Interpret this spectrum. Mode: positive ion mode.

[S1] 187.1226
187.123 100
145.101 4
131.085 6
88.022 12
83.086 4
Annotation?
Best ion formula, uncertain: C12H15N2+. tR 319 s.
Peak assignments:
- 187.123: C12H15N2+ (precursor)
- 145.101: C11H13+
- 131.085: C10H11+
- 83.086: C6H11+

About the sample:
Sample origin: Rattus
Instrument: Q Exactive
Preparation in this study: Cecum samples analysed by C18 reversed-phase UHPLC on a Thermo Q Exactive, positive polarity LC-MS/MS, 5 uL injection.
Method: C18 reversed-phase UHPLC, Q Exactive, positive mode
Material: cecum
Project: SEED - Rat Cecum
